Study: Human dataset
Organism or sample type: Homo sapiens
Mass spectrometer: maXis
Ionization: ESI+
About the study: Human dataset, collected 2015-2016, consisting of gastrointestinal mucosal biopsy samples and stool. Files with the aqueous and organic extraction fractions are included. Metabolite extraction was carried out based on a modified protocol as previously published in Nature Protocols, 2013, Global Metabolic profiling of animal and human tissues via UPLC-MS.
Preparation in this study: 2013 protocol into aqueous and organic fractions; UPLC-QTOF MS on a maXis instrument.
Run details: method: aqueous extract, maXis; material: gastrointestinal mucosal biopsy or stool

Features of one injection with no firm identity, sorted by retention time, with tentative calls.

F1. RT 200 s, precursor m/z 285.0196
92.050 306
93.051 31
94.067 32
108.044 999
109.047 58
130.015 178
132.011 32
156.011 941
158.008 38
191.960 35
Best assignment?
Assigned ions: 156.011 C6H6NO2S+, 130.015 C4H5ClN3+, 108.044 C6H6NO+, 92.050 C6H6N+. Likely Sulfachloropyridazine, Nc1ccc(S(=O)(=O)Nc2ccc(Cl)nn2)cc1 (C10H9ClN4O2S, [M+H]+). Likely class: Benzene and substituted derivatives.
Ranked candidates for C10H9ClN4O2S [M+H]+: Sulfachloropyridazine, Nc1ccc(S(=O)(=O)Nc2ccc(Cl)nn2)cc1 (0.75) | Sulfaclozine, Nc1ccc(S(=O)(=O)Nc2cncc(Cl)n2)cc1 (0.04) | none of these (0.21)

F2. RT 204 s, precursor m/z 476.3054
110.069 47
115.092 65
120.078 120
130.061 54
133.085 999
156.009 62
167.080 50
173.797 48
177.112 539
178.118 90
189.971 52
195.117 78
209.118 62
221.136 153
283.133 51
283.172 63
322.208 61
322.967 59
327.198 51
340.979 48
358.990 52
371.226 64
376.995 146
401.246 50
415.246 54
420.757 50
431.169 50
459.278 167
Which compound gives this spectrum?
Losses from the precursor: NH3 to 459.278. Fragment formulas: 459.278 C20H43O11+, 371.226 C16H35O9+, 221.136 C10H21O5+, 195.117 C15H15+, 177.112 C8H17O4+, 133.085 C6H13O3+. Likely decaethylene glycol, OCCOCCOCCOCCOCCOCCOCCOCCOCCOCCO (C20H42O11, [M+NH4]+).
Ranked candidates for C20H42O11 [M+NH4]+: decaethylene glycol, OCCOCCOCCOCCOCCOCCOCCOCCOCCOCCO (0.81) | none of these (0.19)

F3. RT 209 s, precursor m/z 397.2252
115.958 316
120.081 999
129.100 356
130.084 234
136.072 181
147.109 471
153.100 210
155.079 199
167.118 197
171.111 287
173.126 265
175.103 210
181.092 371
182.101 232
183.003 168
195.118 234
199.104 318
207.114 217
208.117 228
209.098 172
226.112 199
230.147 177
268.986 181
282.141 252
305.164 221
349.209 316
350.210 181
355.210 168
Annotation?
Small ions: 167.118 C9H15N2O+, 120.081 C8H10N+. Possible markers: 120.081 (phenylalanine immonium).

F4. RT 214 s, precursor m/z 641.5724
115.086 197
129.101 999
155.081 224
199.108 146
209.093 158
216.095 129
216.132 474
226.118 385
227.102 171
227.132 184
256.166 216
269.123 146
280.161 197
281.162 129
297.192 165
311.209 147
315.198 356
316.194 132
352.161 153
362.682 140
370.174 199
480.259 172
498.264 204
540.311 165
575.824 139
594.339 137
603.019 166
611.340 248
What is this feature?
Small ions: 115.086 C5H11N2O+.

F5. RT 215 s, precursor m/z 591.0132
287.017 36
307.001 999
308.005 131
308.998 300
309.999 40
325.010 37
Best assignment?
The ion is C20H18Cl2N8NaO4S2+.

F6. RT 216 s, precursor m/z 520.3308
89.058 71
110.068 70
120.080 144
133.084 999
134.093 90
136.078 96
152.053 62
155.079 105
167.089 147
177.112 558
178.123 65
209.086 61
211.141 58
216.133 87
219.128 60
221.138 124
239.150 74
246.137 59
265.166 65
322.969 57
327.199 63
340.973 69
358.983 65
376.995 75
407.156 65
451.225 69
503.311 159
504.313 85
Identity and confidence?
Main product ions: 327.199 C14H31O8+, 221.138 C10H21O5+, 178.123 C11H16NO+, 177.112 C8H17O4+, 133.084 C6H13O3+, 89.058 C4H9O2+. Likely undecaethylene glycol, OCCOCCOCCOCCOCCOCCOCCOCCOCCOCCOCCO (C22H46O12, [M+NH4]+). Likely class: Organooxygen compounds.
Ranked candidates for C22H46O12 [M+NH4]+: undecaethylene glycol, OCCOCCOCCOCCOCCOCCOCCOCCOCCOCCOCCO (0.85) | none of these (0.15)

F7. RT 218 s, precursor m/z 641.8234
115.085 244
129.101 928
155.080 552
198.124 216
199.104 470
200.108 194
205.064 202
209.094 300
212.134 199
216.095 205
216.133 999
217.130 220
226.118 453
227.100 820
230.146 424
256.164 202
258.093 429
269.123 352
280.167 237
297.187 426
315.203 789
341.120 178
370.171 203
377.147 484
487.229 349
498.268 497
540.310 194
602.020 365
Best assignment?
Small ions: 115.085 C5H11N2O+.

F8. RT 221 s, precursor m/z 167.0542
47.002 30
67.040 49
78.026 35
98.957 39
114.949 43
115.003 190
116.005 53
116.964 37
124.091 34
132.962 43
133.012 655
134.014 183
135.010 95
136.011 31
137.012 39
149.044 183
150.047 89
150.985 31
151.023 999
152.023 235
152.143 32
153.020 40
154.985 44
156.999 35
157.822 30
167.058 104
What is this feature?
Losses from the precursor: H2O to 149.044. Tentative composition C5H11O6+. Another ion of the same compound would help confirm this.

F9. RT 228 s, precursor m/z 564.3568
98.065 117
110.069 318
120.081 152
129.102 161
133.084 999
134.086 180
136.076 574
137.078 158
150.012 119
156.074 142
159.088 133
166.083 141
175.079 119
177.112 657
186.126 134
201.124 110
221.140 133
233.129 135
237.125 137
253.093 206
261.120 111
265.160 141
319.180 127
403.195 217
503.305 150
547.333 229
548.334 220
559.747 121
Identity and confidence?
Fragment formulas: 177.112 C8H17O4+, 133.084 C6H13O3+. Tentative composition C24H54NO13+.

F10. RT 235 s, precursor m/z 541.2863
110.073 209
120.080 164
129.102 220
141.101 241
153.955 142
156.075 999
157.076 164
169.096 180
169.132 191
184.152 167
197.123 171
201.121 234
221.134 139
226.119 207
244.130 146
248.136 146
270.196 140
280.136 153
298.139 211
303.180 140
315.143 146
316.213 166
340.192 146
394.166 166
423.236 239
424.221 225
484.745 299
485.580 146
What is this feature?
Small ions: 120.080 C8H10N+. Possible markers: 120.080 (phenylalanine immonium).

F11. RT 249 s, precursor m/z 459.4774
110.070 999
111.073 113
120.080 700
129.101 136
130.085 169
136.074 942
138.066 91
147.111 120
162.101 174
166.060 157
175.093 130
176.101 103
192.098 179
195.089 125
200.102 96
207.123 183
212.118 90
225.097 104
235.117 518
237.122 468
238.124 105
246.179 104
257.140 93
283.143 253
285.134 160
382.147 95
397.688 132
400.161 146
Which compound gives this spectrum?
Small ions: 147.111 C6H15N2O2+.

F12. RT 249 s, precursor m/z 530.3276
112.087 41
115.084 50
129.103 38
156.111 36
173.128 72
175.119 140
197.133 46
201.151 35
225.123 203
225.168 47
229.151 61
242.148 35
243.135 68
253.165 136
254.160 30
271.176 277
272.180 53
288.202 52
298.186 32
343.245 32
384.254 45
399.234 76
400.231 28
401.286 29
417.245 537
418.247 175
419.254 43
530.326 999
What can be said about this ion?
Peaks explained: 384.254 C13H34N7O6+, 288.202 C12H26N5O3+, 225.123 C11H17N2O3+, 173.128 C8H17N2O2+, 156.111 C7H14N3O+, 112.087 C5H10N3+. Likely formula C23H43N7O7 ([M+H]+, ion C23H44N7O7+).

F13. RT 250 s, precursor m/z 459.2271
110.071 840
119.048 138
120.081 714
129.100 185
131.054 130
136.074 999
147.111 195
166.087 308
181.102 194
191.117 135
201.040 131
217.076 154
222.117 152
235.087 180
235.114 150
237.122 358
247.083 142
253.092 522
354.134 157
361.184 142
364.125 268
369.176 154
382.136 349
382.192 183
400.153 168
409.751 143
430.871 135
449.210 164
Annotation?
Losses from the precursor: C3H9N to 400.153. Small ions: 147.111 C6H15N2O2+, 120.081 C8H10N+. Possible markers: 120.081 (phenylalanine immonium).

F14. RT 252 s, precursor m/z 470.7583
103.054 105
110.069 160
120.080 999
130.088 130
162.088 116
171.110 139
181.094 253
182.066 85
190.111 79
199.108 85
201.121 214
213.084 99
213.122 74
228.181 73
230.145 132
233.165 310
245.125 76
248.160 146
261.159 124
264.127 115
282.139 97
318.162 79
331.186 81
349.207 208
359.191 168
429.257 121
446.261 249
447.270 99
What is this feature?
Small ions: 120.080 C8H10N+, 103.054 C8H7+. Possible markers: 120.080 (phenylalanine immonium).

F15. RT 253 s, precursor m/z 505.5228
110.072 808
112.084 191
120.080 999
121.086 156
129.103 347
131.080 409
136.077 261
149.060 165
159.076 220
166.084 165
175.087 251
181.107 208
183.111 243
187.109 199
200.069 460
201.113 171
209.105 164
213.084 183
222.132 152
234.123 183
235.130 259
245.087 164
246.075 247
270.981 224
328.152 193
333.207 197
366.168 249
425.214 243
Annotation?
Small ions: 131.080 C5H11N2O2+.

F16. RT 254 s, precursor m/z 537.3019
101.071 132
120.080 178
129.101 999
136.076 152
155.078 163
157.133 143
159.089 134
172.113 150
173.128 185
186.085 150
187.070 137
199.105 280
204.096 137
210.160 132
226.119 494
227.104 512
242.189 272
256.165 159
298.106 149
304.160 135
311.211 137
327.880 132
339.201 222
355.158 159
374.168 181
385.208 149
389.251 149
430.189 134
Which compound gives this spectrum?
Small ions: 120.080 C8H10N+, 101.071 C4H9N2O+. Possible markers: 120.080 (phenylalanine immonium).

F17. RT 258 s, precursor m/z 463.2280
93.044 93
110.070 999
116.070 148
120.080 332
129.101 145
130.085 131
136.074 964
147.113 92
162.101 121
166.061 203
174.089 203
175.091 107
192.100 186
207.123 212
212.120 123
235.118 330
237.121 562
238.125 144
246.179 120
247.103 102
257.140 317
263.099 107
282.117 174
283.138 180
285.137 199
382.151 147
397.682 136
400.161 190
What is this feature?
Small ions: 120.080 C8H10N+, 116.070 C5H10NO2+. Possible markers: 120.080 (phenylalanine immonium).

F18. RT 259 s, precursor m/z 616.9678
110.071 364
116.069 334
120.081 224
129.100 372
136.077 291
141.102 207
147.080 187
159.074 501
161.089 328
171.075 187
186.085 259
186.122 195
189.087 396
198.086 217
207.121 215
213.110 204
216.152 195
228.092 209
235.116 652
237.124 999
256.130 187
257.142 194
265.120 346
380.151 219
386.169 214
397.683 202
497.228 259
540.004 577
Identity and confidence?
Small ions: 120.081 C8H10N+, 116.069 C5H10NO2+. Possible markers: 120.081 (phenylalanine immonium).

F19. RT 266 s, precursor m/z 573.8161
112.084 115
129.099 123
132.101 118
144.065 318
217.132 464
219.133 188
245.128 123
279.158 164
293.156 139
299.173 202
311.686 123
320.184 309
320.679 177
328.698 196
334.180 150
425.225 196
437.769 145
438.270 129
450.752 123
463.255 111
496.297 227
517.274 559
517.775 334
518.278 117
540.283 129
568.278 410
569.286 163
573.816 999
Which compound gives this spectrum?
Small ions: 144.065 C6H10NO3+.
